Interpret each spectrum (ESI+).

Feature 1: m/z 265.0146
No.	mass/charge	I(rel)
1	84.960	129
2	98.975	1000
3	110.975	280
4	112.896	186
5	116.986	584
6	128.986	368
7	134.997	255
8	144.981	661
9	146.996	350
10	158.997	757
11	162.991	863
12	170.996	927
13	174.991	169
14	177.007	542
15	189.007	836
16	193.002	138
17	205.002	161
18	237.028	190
Reads as calcium adduct ion (CaC12H10O3Na+). RT = 0.3 min

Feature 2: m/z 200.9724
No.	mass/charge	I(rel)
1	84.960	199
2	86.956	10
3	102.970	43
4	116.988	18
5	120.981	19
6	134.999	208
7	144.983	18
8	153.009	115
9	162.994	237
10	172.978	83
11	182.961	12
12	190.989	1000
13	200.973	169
Reads as calcium adduct ion (CaC8H3NO3+). RT = 0.2 min

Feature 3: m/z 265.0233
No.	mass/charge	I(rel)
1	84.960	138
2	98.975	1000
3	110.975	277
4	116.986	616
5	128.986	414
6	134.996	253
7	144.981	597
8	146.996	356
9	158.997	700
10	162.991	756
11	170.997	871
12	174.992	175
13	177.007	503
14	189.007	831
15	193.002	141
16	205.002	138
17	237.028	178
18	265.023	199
Reads as calcium adduct ion (CaC7H13O8+). RT = 0.3 min

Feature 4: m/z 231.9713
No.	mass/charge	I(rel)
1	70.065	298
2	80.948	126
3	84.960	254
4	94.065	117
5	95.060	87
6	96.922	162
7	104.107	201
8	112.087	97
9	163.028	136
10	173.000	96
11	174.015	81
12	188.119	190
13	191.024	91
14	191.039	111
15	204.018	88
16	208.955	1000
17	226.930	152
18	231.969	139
Formula: undetermined. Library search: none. RT = 0.3 min

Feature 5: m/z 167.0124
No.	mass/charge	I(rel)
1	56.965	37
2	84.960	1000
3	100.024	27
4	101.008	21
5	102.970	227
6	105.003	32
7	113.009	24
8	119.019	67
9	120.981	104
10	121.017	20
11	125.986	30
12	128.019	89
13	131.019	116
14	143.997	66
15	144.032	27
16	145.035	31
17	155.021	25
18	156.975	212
Likely inorganic or metal-containing ion. This scan alone may not settle the call. RT = 0.2 min

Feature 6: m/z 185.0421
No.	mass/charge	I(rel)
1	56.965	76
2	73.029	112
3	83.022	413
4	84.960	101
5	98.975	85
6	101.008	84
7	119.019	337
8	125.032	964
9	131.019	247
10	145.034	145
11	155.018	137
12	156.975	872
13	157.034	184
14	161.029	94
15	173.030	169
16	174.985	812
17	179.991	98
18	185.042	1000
Best ion formula, uncertain: C6H10NaO5+. This ion alone may not settle the call. RT = 0.3 min

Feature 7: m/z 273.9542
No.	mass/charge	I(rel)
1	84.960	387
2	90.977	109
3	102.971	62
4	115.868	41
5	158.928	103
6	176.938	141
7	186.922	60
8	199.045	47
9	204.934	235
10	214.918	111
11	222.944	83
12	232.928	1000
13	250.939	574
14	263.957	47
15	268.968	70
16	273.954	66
Likely inorganic or metal-containing ion. RT = 0.2 min

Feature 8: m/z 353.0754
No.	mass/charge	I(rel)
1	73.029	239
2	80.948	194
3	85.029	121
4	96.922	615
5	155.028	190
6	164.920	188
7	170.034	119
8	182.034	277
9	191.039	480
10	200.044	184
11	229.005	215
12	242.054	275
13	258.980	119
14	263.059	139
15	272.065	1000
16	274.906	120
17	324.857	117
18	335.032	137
Fragments with one fitting formula: 85.029 C4H5O2+, 73.029 C3H5O2+. Formula: undetermined. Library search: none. RT = 0.3 min

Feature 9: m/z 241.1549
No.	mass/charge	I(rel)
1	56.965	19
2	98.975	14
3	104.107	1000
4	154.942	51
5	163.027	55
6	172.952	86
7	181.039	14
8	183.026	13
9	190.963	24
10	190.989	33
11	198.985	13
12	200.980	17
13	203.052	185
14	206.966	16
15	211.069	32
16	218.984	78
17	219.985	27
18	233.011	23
Ion C12H21N2O3+, likely [M+H]+ of C12H20N2O3; structure open. RT = 0.3 min.
Peaks: 104.107: C5H14NO+

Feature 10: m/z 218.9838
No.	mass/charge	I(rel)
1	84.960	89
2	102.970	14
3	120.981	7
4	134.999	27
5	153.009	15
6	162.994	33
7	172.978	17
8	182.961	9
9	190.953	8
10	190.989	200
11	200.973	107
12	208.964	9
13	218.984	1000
Reads as calcium adduct ion (CaC8H5NO4+). RT = 0.2 min

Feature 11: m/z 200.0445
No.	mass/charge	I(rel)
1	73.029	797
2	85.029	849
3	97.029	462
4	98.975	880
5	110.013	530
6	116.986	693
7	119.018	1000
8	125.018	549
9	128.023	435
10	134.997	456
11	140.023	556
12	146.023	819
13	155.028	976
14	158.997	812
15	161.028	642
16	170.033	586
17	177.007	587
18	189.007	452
Losses from the precursor: CH2O to 170.033, C2H4O2 to 140.023. Fragments with one fitting formula: 97.029 C5H5O2+. Formula: undetermined. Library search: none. RT = 0.3 min

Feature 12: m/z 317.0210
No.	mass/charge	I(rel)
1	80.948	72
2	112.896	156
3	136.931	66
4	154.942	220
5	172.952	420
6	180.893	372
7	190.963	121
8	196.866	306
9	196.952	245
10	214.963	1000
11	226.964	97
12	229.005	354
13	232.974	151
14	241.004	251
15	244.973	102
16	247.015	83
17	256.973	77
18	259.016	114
Likely inorganic or metal-containing ion. RT = 0.3 min

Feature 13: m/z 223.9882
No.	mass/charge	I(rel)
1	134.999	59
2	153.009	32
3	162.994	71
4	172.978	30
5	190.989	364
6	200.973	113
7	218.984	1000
Likely metal adduct ion. RT = 0.2 min

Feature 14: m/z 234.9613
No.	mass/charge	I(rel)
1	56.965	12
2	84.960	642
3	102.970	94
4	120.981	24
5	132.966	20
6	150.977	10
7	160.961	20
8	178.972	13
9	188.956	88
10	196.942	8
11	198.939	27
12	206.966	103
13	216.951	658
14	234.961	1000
Likely inorganic or metal-containing ion. RT = 0.2 min

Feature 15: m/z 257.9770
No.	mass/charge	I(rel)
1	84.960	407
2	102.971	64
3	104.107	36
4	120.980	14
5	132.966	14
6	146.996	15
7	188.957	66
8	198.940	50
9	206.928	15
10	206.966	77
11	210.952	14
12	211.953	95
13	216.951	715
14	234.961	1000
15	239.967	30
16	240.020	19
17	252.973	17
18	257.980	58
Likely inorganic or metal-containing ion. RT = 0.2 min

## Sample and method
Sample origin: Homo sapiens
Acquired on: Q Exactive
Study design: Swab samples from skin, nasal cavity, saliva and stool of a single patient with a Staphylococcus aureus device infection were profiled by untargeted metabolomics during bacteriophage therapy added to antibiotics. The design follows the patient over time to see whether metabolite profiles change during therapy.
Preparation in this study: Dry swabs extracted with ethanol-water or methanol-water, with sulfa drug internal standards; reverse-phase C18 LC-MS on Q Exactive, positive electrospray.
Sample metadata: clinical group: Staphylococcus aureus device infection; treatment: bacteriophage therapy with antibiotics; extract: ethanol-water (1:1); material: skin swab; method: C18 reverse phase, positive ESI, Q Exactive; time: day 6
Title: Bacteriophage
Keywords: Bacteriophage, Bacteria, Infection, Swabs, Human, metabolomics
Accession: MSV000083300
